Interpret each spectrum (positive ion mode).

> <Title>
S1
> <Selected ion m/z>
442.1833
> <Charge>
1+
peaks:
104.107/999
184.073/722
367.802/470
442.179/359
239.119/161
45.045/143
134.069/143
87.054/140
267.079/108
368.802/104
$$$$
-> Fragments with one fitting formula: 104.107 C5H14NO+, 87.054 C3H7N2O+. Often a marker: 104.107 (choline); isomers are possible. Eluted at 18.1 min.

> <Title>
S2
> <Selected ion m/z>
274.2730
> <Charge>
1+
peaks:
274.273/999 "C16H36NO2+ (precursor)"
88.075/124 "C4H10NO+"
256.265/119 "C16H34NO+ (H2O lost)"
228.080/74
106.084/65
70.066/63 "C4H8N+"
175.121/41
44.050/40 "C2H6N+"
102.091/31 "C5H12NO+"
186.988/28
$$$$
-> Composition C16H36NO2+; not identified further. Eluted at 18.1 min.
Ranked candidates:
  30% Palmitic acid, CCCCCCCCCCCCCCCC(=O)O as [M+NH4]+
  21% Lauryldiethanolamine, CCCCCCCCCCCCN(CCO)CCO as [M+H]+
  49% other

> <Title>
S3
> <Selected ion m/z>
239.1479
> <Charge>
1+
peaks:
45.034/999 "C2H5O+"
89.060/401 "C4H9O2+"
151.096/129 "C6H15O4+ (C4H8O2 lost)"
168.077/75
55.056/44
$$$$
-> [M+H]+ of C10H22O6; best candidate, uncertain: pentaethylene glycol, OCCOCCOCCOCCOCCO. Eluted at 18.1 min.
Ranked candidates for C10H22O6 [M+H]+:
  65% pentaethylene glycol, OCCOCCOCCOCCOCCO
  35% other

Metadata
Species: Homo sapiens
Mass spectrometer: 6545 Q-TOF LC/MS
Project: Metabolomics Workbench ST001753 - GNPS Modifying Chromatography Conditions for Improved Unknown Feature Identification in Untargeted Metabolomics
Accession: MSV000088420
